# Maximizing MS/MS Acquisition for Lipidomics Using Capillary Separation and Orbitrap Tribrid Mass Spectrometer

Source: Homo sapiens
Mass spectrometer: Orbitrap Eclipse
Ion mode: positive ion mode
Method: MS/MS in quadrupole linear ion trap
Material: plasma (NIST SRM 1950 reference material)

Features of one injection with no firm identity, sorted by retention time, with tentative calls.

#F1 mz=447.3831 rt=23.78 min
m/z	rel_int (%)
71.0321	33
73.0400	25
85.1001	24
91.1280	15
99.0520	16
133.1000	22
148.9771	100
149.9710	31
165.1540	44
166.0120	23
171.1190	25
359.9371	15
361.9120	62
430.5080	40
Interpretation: Tentative composition C29H51O3+. Much of the strong signal is not assigned to this ion.

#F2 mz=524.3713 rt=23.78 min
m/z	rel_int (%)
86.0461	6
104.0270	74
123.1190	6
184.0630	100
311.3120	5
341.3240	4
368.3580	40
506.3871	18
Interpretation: Tentative composition C26H55NO7P+. A better scan would help confirm this.

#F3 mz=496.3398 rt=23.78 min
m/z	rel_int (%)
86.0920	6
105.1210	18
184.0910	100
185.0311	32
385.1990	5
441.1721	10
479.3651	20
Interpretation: Tentative composition C24H51NO7P+. Much of the strong signal is not assigned to this ion.

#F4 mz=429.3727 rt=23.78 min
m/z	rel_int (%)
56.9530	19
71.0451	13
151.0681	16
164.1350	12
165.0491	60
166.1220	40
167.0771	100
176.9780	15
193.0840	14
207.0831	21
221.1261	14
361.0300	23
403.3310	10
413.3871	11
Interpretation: The ion is C29H49O2+. A better scan would help confirm this. Much of the strong signal is not assigned to this ion.

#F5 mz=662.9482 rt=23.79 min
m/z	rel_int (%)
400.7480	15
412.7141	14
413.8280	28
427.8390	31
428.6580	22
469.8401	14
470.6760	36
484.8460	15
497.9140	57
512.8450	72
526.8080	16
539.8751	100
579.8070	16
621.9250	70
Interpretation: Reads as inorganic or metal-containing ion. (p = 0.65)

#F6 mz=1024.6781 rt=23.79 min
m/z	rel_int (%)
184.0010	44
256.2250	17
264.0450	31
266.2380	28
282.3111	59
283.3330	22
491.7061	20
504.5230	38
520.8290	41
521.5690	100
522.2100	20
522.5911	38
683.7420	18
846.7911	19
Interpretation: Tentative composition C52H98NO18+. A better scan would help confirm this. Much of the strong signal is not assigned to this ion.

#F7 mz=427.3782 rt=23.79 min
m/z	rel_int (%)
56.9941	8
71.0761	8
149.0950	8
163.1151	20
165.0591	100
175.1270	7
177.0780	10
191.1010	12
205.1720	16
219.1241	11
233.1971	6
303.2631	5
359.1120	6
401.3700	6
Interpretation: The ion is C26H51O4+. A better scan would help confirm this. Much of the strong signal is not assigned to this ion.

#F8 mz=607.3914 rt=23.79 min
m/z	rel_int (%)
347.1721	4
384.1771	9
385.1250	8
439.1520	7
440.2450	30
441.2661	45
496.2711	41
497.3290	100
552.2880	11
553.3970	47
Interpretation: Tentative composition C38H56O4P+. A better scan would help confirm this.

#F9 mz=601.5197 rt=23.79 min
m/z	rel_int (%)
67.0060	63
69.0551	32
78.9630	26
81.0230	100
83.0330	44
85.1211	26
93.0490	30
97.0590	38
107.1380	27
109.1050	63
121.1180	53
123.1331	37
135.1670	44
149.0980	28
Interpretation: The ion is C39H69O4+. A better scan would help confirm this.

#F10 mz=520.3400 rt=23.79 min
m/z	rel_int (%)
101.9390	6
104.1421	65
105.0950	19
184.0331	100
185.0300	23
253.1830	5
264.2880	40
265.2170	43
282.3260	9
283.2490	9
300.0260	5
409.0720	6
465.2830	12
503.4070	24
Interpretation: Tentative composition C26H51NO7P+. A better scan would help confirm this. Much of the strong signal is not assigned to this ion.

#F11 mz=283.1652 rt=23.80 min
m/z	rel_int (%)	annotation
54.9300	11
88.0851	40
142.0860	100	C7H12NO2+
Interpretation: Tentative composition C14H23N2O4+. A better scan would help confirm this. (p = 0.73)

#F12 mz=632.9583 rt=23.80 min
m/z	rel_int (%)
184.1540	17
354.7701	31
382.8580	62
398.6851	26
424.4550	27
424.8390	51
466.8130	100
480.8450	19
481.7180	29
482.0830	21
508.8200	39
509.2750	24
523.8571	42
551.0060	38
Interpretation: Reads as inorganic or metal-containing ion. (p = 0.65)

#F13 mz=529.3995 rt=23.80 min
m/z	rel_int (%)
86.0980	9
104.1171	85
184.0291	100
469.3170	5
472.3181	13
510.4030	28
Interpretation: Tentative composition C32H53N2O4+. A better scan would help confirm this.

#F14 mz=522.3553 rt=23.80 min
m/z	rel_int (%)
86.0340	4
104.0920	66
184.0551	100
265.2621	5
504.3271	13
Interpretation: The ion is C26H53NO7P+. A better scan would help confirm this.

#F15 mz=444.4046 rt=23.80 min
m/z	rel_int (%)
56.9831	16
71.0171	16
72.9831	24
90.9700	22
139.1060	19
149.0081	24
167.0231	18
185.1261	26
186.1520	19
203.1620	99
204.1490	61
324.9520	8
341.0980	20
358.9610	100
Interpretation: The ion is C26H54NO4+. A better scan would help confirm this. Much of the strong signal is not assigned to this ion.

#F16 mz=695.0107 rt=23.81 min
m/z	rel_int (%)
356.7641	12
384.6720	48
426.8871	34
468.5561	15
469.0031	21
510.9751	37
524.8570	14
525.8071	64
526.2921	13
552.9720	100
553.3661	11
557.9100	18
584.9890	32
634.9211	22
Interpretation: Reads as inorganic or metal-containing ion. (p = 0.65)

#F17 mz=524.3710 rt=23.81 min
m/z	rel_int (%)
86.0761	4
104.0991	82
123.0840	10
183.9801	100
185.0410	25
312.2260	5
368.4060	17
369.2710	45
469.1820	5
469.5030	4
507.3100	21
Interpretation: Tentative composition C26H55NO7P+. A better scan would help confirm this. Much of the strong signal is not assigned to this ion.

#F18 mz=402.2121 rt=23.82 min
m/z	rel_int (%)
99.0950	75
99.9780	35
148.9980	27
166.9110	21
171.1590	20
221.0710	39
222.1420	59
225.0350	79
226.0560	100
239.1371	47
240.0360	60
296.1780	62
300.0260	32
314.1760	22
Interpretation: Reads as siloxane background ion. A better scan would help confirm this. (p = 0.93)

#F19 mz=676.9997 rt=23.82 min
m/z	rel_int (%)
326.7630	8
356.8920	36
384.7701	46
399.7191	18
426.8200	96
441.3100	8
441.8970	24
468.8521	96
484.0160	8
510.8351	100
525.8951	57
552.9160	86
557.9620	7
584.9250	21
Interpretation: Reads as inorganic or metal-containing ion. (p = 0.65)

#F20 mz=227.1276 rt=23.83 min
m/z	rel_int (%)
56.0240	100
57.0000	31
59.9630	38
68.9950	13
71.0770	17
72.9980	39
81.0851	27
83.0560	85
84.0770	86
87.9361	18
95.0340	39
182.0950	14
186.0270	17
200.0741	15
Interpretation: The ion is C12H19O4+. A better scan would help confirm this. Much of the strong signal is not assigned to this ion.

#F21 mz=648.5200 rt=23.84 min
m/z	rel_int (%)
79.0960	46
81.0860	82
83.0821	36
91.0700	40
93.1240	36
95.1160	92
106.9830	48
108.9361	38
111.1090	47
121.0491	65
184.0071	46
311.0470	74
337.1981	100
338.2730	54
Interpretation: Tentative composition C39H70NO6+. Much of the strong signal is not assigned to this ion.

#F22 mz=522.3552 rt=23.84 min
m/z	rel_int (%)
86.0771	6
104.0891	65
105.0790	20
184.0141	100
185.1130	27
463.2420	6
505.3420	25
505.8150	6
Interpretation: Tentative composition C26H53NO7P+.

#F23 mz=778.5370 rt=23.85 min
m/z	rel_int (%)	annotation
86.0670	12
142.0491	16	C6H8NO3+
146.9831	22	C4H4O4P+
183.9971	100	CH8NNaO6P+
185.0290	6
573.3571	5
595.5560	51
719.5490	24
Interpretation: Likely formula C42H78NO8P ([M+Na]+, ion C42H78NNaO8P+). Likely class: Glycerophospholipids. A better scan would help confirm this. (p = 0.83)

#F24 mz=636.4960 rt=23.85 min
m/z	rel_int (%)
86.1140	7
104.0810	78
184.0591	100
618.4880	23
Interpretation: The ion is C34H71NO7P+. A better scan would help confirm this.

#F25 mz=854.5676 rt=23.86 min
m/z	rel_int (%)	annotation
86.0670	16
146.9061	21
184.0670	18
650.5610	15
671.5040	15	C45H67O4+
672.5710	100	C46H74NO2+
796.6310	26
Interpretation: Likely formula C48H82NO8P ([M+Na]+, ion C48H82NNaO8P+). Likely class: Glycerophospholipids. A better scan would help confirm this. (p = 0.87)

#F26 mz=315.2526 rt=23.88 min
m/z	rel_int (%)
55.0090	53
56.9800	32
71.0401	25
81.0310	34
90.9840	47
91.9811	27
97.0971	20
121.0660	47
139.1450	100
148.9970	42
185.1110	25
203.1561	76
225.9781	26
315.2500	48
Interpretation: Tentative composition C18H35O4+. A better scan would help confirm this. Much of the strong signal is not assigned to this ion.

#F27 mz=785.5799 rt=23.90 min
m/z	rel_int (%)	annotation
86.1111	6
184.0831	100	C8H12N2O3+•
185.0271	39
186.0491	27
Interpretation: A weak lead: PE 38:4, C43H78NO8P, [M+NH4]+. (p = 0.69)

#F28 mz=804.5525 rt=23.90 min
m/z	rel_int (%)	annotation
69.0031	4
86.0881	30
146.9471	31	C3O5P+
184.0730	16	C5H15NO4P+
599.5880	20
621.5520	100
745.5630	35
Interpretation: Probably PC 38:7, C46H78NO8P, as [M+H]+. A better scan would help confirm this. (p = 0.87)

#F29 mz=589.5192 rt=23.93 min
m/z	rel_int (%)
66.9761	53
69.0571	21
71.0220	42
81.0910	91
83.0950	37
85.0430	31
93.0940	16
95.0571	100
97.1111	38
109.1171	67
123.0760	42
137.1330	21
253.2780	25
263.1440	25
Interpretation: Tentative composition C38H69O4+. A better scan would help confirm this.
